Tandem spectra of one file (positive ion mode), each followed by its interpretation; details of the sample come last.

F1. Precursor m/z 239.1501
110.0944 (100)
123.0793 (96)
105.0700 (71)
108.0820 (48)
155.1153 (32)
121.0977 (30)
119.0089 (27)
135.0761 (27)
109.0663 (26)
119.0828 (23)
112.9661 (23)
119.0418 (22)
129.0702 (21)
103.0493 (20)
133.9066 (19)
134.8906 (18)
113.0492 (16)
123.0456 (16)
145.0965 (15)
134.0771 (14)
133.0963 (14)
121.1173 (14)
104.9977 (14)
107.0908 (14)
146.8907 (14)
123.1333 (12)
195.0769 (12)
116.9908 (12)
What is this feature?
Small ions: 105.0700 C8H9+. No confident formula. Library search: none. Retention 23.1 min.

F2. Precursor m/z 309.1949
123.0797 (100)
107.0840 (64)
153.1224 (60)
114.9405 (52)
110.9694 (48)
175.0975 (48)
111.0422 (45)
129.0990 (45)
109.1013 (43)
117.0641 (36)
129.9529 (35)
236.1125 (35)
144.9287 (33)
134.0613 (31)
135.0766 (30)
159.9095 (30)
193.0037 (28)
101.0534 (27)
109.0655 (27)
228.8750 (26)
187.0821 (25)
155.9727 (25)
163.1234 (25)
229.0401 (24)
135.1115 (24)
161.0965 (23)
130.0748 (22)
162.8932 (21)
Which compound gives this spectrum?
Small ions: 163.1234 C10H15N2+, 109.1013 C8H13+, 109.0655 C7H9O+. No confident formula. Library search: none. Retention 23.1 min.

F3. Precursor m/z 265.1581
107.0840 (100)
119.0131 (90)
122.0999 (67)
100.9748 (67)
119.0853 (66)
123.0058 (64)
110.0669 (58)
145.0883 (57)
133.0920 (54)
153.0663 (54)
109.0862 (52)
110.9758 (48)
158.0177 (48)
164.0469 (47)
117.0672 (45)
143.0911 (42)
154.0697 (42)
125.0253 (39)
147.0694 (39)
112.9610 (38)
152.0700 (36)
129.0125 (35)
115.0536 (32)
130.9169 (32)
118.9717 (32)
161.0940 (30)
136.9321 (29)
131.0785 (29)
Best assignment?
Small ions: 119.0853 C9H11+, 115.0536 C9H7+. No confident formula. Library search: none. Retention 23.4 min.

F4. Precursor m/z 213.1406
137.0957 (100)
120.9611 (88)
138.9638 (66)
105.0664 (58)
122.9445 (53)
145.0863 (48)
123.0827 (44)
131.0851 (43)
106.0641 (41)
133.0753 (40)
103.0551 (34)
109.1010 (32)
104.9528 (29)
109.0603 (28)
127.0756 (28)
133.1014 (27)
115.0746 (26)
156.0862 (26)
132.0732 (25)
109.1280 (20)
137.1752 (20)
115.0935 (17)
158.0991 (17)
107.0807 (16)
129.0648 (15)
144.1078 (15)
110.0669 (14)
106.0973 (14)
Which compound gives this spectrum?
Small ions: 133.1014 C10H13+, 109.1010 C8H13+, 103.0551 C8H7+. No confident formula. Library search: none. Retention 23.5 min.

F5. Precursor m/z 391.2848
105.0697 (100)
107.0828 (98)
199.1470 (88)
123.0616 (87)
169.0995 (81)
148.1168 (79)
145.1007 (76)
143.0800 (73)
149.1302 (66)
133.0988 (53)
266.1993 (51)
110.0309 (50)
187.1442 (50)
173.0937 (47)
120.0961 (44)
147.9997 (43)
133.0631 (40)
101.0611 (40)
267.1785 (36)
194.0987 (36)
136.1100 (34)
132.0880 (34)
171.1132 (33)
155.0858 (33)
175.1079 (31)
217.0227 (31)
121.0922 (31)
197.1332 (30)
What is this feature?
The ion is C24H39O4+. Some main peaks are unassigned, so the spectrum may be mixed. Retention 23.8 min.

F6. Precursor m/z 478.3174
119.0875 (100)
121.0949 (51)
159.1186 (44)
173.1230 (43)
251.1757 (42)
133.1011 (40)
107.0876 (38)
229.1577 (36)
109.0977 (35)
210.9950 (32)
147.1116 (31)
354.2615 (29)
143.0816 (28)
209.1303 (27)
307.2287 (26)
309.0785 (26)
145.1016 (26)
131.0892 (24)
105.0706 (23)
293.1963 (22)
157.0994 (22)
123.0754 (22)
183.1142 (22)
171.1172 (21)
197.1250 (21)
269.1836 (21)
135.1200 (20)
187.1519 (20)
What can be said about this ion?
Best ion formula, uncertain: C27H44NO6+. Some main peaks are unassigned, so the spectrum may be mixed. Retention 23.9 min.

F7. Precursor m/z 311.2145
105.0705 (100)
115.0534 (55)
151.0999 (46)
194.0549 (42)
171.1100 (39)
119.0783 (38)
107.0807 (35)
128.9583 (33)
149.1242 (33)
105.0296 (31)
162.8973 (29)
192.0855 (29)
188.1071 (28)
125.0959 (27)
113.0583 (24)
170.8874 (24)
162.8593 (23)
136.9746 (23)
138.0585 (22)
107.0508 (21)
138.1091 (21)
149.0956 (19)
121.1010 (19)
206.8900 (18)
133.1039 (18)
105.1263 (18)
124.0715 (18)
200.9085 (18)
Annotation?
Small ions: 121.1010 C9H13+, 105.0705 C8H9+. No confident formula. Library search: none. Retention 23.9 min.

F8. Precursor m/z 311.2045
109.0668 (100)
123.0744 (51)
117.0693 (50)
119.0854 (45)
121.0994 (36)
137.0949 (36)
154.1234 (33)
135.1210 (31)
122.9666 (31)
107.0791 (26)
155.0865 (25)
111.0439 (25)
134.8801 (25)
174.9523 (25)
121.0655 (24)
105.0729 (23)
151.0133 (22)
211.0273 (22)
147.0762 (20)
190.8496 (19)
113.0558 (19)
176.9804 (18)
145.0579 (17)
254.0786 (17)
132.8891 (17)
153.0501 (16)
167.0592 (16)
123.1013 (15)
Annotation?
Small ions: 154.1234 C9H16NO+, 147.0762 C5H11N2O3+, 121.0655 C8H9O+, 119.0854 C9H11+. No confident formula. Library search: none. Retention 24.0 min.

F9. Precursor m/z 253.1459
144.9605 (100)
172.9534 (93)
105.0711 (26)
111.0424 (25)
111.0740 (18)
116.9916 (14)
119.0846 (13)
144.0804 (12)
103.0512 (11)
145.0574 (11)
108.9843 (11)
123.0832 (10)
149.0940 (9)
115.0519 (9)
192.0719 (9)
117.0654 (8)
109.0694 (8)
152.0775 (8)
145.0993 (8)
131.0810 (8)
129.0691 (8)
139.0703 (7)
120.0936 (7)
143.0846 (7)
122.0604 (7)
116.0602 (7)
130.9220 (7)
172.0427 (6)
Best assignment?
Small ions: 144.0804 C10H10N+. No confident formula. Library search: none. Retention 24.0 min.

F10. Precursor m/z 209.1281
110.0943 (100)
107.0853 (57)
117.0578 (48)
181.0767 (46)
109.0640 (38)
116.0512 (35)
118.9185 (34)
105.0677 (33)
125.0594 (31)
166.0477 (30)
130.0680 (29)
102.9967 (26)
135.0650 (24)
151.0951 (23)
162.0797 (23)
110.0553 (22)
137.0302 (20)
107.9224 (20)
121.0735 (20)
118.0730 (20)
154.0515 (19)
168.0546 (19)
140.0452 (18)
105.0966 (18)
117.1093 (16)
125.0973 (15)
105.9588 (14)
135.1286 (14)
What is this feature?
Precursor loses C2H2O3 to 135.1286. Small ions: 107.0853 C8H11+. No confident formula. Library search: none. Retention 24.2 min.

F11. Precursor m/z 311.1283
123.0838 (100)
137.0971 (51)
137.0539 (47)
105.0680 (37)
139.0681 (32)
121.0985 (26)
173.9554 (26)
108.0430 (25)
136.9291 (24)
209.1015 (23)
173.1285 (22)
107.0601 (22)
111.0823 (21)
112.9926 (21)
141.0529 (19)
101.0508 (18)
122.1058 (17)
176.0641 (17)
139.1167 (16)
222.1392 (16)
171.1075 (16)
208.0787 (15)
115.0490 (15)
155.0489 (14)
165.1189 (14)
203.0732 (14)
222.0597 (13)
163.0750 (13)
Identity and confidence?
Small ions: 137.0971 C9H13O+, 107.0601 C6H7N2+. No confident formula. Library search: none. Retention 24.3 min.

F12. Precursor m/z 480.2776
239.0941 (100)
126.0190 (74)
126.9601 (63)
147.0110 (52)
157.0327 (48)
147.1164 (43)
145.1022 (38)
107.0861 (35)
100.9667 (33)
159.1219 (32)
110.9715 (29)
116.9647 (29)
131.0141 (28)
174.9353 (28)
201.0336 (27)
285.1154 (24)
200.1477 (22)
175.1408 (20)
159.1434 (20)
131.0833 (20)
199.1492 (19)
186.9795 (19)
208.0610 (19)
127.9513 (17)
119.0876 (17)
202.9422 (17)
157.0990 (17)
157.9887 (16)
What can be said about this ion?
Best ion formula, uncertain: C26H42NO5S+. Retention 24.3 min.

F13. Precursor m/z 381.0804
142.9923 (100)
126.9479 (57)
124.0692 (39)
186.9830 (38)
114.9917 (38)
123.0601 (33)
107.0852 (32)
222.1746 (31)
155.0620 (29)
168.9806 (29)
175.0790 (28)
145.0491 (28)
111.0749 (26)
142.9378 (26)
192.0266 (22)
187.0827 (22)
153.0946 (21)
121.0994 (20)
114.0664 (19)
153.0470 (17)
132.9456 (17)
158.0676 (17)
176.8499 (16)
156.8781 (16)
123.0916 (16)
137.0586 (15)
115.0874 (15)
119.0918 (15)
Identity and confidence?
Small ions: 115.0874 C5H11N2O+, 114.0664 C4H8N3O+, 107.0852 C8H11+. No confident formula. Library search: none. Retention 24.5 min.

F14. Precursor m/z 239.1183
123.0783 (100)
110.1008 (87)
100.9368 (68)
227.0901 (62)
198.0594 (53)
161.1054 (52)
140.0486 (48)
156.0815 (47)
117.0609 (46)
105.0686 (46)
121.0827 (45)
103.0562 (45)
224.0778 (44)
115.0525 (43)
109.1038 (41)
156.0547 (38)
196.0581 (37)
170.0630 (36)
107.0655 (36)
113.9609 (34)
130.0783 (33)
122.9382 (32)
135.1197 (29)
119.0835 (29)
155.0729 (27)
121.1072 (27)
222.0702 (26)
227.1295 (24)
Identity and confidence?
Small ions: 156.0815 C11H10N+. No confident formula. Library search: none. Retention 24.6 min.

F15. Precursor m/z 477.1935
283.1195 (100)
312.1581 (65)
311.1517 (34)
284.1253 (33)
285.1261 (20)
126.9670 (15)
377.1363 (14) C19H17N6O3+
254.0759 (14) C14H12N3S+
299.1183 (12)
239.0937 (12)
255.1243 (11)
283.2116 (11)
183.0504 (9)
313.1807 (9)
157.1012 (8) C12H13+
165.0800 (8) C4H13N4OS+
312.2502 (8)
329.0598 (8) C16H13N2O4S+
174.9338 (8)
225.1238 (8) C11H17N2O3+
165.1236 (8) C6H17N2O3+
159.0550 (7) C9H7N2O+
286.1315 (7)
161.1120 (7) C7H17N2S+
278.1153 (7)
270.7118 (7)
167.9697 (7)
131.0159 (7) C5H7O2S+
Identity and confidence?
Best ion formula, uncertain: C21H29N6O5S+. Retention 24.6 min.

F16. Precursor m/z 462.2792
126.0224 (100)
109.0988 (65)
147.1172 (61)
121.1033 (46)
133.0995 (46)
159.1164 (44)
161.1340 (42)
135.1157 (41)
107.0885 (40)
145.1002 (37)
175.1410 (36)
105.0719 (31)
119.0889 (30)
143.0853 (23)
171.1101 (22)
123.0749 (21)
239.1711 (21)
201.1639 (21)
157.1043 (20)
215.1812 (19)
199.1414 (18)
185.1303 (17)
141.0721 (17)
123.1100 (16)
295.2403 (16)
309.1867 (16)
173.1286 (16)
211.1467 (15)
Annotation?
Small ions: 159.1164 C12H15+, 147.1172 C11H15+, 143.0853 C11H11+. No confident formula. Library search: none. Retention 24.7 min.

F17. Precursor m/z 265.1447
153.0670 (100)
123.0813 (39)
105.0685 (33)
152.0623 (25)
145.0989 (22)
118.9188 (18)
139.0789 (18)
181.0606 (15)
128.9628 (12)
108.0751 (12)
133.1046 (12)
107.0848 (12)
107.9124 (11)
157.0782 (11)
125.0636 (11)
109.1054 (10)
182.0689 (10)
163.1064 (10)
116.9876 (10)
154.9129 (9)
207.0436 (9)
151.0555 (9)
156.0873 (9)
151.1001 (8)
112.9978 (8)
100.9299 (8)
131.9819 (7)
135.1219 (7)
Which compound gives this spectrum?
No confident formula. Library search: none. Retention 24.8 min.

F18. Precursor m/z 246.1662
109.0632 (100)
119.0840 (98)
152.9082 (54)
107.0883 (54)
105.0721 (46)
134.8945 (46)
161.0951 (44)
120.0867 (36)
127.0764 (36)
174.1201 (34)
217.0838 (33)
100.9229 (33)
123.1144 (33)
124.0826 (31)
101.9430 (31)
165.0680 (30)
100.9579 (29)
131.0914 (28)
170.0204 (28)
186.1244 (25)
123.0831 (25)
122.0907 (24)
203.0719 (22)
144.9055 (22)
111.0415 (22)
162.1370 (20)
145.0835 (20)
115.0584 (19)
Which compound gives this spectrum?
No confident formula. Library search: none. Retention 24.8 min.

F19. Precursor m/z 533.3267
126.0215 (100)
337.2567 (77) C21H37OS+
213.1616 (62)
208.0626 (54) C13H8N2O+•
209.1312 (50) C8H21N2O2S+
319.2449 (46) C21H35S+
159.1115 (38)
199.1431 (38)
227.1482 (31)
462.2770 (28)
463.2733 (25) C23H43O7S+ (loss of C3H6N2)
512.1447 (20)
500.2075 (20)
338.2546 (19) C16H36NO6+
157.0980 (17) C7H13N2O2+
195.1168 (15)
228.1393 (14) C15H18NO+
211.1481 (14) C16H19+
320.2406 (14) C20H34NS+
123.1136 (12)
109.0975 (12)
239.0714 (12)
200.1617 (12)
213.0860 (12)
132.0840 (11) C6H14NS+
234.0845 (11)
279.1129 (11)
241.1911 (11) C13H25N2O2+
Which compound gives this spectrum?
Tentatively Taurocholic acid, CC(CCC(=O)NCCS(=O)(=O)O)C1CCC2C3C(O)CC4CC(O)CCC4(C)C3CC(O)C12C or a related isomer (C26H45NO7S, [M+NH4]+). Class: Steroids and steroid derivatives. Retention 25.0 min.

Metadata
Listed for the study as a whole: rat, mouse
MS platform: 6530 QTOF/MS
Preparation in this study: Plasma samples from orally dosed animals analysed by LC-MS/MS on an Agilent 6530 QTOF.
This injection: time: 1 h; material: plasma
Data set: sildenafil oral dosing in vivo data at rat, mouse
Accession: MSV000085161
